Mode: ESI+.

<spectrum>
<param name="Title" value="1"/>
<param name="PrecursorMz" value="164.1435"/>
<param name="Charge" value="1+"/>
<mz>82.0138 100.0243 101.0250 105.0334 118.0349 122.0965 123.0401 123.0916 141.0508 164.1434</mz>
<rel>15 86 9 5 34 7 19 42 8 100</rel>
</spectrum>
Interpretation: Best ion formula, uncertain: C11H18N+. The call may need more than this one scan. Some main peaks are unassigned, so the spectrum may be mixed. RT 415 s.

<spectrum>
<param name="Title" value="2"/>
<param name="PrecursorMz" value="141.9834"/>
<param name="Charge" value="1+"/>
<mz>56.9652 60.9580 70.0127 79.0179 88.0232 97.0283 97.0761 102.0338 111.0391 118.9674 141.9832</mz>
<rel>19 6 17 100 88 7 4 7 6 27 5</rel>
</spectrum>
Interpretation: Likely inorganic or metal-containing ion. This scan alone may not settle the call. Confidence 0.78. RT 414 s.

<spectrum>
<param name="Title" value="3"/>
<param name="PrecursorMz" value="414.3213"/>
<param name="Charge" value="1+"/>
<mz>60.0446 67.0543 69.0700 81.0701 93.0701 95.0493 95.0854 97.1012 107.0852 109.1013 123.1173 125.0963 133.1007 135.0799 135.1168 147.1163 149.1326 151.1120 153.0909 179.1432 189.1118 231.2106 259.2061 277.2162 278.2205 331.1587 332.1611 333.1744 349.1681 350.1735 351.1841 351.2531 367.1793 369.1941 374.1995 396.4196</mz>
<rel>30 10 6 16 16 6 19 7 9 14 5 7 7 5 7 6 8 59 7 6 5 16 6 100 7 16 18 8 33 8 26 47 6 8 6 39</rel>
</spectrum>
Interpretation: Ion formula C23H44NO5+; adduct and structure open. This scan alone may not settle the call. Some main peaks are unassigned, so the spectrum may be mixed. RT 413 s.

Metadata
Source given for the study: Mammalia
Mass spectrometer: Q Exactive
Study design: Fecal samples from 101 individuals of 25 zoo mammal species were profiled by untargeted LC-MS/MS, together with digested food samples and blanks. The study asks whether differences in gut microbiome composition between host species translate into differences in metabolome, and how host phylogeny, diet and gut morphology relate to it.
Method: LC-MS/MS, Q Exactive, DDA
Extract: 50% methanol
Material: in vitro digested food
Data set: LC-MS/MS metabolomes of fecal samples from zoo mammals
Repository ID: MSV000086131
